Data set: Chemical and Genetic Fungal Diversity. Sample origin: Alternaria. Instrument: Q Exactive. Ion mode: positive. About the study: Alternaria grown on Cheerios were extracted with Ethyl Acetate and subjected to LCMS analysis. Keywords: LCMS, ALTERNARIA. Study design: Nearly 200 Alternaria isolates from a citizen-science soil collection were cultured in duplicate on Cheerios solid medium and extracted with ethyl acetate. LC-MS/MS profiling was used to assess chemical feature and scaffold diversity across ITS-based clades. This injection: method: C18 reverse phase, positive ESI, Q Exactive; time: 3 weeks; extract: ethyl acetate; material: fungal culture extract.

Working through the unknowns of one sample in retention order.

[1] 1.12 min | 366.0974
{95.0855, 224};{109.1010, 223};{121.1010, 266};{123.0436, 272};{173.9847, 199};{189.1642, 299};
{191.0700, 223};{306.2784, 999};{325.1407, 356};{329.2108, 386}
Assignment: Fragments with one fitting formula: 123.0436 C7H7O2+, 109.1010 C8H13+, 95.0855 C7H11+. No formula scored well. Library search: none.

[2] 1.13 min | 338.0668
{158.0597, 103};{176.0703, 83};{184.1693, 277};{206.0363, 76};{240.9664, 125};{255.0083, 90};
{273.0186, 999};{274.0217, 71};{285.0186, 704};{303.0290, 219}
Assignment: C12H18Cl2N3O4+; most likely C12H14Cl2N2O4 as [M+NH4]+. No structure assigned. Class: Benzene and substituted derivatives. Confidence 0.86.
Chance of each structure for C12H14Cl2N2O4 [M+NH4]+: NC(=O)c1ccc(C(O)C(CO)NC(=O)C(Cl)Cl)cc1, p=18%; O=CNc1ccc(C(O)C(CO)NC(=O)C(Cl)Cl)cc1 (in silico), p=12%; something else, p=70%
Peak assignments: 158.0597 C10H8NO+; 176.0703 C10H10NO2+; 206.0363 C11H9ClNO+; 255.0083 C11H9Cl2N2O+ loss of CH9NO3; 273.0186 C11H11Cl2N2O2+ loss of CH7NO2; 285.0186 C12H11Cl2N2O2+ loss of 2 H2O + NH3; 303.0290 C12H13Cl2N2O3+ loss of H2O + NH3

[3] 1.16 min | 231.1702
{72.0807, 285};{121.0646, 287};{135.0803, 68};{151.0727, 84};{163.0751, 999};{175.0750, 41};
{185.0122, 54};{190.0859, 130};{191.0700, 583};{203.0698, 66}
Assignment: Composition C11H23N2O3+; not identified further. Much of the strong signal is not assigned to this ion.

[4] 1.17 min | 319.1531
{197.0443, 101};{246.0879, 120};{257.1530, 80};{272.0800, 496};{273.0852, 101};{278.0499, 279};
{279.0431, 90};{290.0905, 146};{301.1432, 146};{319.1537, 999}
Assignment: Composition C18H23O5+; not identified further. A better scan would help confirm this.

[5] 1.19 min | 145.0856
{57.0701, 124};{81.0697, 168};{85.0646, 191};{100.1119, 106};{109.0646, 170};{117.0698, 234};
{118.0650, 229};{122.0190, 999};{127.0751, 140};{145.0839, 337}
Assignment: C7H13O3+; most likely C7H12O3 as [M+H]+. No structure assigned.

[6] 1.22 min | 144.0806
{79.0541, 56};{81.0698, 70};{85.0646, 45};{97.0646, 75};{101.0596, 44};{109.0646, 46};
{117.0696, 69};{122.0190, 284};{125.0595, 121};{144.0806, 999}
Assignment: Best ion formula, uncertain: C10H10N+.

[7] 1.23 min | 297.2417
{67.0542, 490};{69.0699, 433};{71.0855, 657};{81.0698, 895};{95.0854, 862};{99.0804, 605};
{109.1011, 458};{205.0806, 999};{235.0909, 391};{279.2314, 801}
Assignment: Composition C18H33O3+; not identified further. Confidence 1.00.
Peak assignments: 67.0542 C5H7+; 69.0699 C5H9+; 71.0855 C5H11+; 81.0698 C6H9+; 95.0854 C7H11+; 99.0804 C6H11O+; 109.1011 C8H13+; 279.2314 C18H31O2+ loss of H2O

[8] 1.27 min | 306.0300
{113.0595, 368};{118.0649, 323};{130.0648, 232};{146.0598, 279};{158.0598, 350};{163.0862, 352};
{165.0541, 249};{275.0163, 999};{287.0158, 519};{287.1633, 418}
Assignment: No formula scored well. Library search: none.

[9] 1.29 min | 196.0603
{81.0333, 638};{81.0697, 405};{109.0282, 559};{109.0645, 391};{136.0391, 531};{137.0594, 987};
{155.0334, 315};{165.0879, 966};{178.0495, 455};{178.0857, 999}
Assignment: Composition C9H10NO4+; not identified further. Confidence 0.99.
Peak assignments: 81.0333 C5H5O+; 81.0697 C6H9+; 109.0282 C6H5O2+ loss of C3H5NO2; 109.0645 C7H9O+ loss of C2HNO3; 136.0391 C7H6NO2+ loss of C2H4O2; 137.0594 C8H9O2+ loss of CHNO2; 155.0334 C7H7O4+ loss of C2H3N; 178.0495 C9H8NO3+ loss of H2O

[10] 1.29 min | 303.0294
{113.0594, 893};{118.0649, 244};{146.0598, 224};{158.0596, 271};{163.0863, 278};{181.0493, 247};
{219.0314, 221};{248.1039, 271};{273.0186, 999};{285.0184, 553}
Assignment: C12H13Cl2N2O3+; most likely C12H12Cl2N2O3 as [M+H]+. No structure assigned. Confidence 0.89.
Peak assignments: 113.0594 C6H9O2+; 118.0649 C8H8N+; 146.0598 C9H8NO+; 158.0596 C10H8NO+; 163.0863 C9H11N2O+; 219.0314 C11H8ClN2O+ loss of CH5ClO2; 273.0186 C11H11Cl2N2O2+ loss of CH2O; 285.0184 C12H11Cl2N2O2+ loss of H2O

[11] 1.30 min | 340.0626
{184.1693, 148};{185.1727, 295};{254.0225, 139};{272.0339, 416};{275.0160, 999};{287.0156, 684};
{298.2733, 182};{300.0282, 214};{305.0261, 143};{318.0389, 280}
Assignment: Precursor loses H2O + NH3 to 305.0261. Tentative formulas, best first: C18H14NO4S+ (55% of fragment height). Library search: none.

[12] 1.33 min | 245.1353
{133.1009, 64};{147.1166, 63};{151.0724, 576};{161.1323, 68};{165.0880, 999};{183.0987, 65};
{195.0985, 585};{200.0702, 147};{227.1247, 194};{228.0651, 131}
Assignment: Best ion formula, uncertain: C8H17N6O3+. Confidence 0.56.
Peak assignments: 165.0880 C6H9N6+ loss of C2H8O3; 183.0987 C6H11N6O+ loss of C2H6O2; 195.0985 C7H11N6O+ loss of CH6O2; 227.1247 C8H15N6O2+ loss of H2O

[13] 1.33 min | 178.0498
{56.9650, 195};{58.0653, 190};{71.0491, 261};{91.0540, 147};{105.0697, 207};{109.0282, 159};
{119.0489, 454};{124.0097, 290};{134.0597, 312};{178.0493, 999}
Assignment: Best ion formula, uncertain: C9H8NO3+. A better scan would help confirm this.

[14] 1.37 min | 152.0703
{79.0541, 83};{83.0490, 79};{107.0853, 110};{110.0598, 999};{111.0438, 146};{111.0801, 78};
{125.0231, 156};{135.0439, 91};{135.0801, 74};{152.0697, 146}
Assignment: Tentatively Acetaminophen, CC(=O)Nc1ccc(O)cc1 (C8H9NO2, [M+H]+). Confidence 0.51.
Chance of each structure for C8H9NO2 [M+H]+: Acetaminophen, CC(=O)Nc1ccc(O)cc1, p=51%; 3-Acetamidophenol, CC(=O)Nc1cccc(O)c1, p=13%; N-(6-oxocyclohexa-1,4-dien-1-yl)acetamide, CC(=O)NC1=CCC=CC1=O, p=3%; something else, p=33%
Peak assignments: 79.0541 C6H7+ loss of C2H3NO2; 83.0490 C5H7O+ loss of C3H3NO; 110.0598 C6H8NO+ loss of C2H2O; 111.0438 C6H7O2+ loss of C2H3N; 135.0439 C8H7O2+ loss of NH3; 152.0697 C8H10NO2+ precursor

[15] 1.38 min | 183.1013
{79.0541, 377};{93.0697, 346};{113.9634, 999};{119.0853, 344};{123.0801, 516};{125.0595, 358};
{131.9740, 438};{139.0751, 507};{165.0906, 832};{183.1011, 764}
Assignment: C10H15O3+; most likely C10H14O3 as [M+H]+. No structure assigned. Confidence 0.86.
Peak assignments: 79.0541 C6H7+; 93.0697 C7H9+ loss of C3H6O3; 119.0853 C9H11+ loss of CH2O2 + H2O; 123.0801 C8H11O+ loss of C2H4O2; 125.0595 C7H9O2+ loss of C3H6O; 139.0751 C8H11O2+ loss of C2H4O; 165.0906 C10H13O2+ loss of H2O; 183.1011 C10H15O3+ precursor
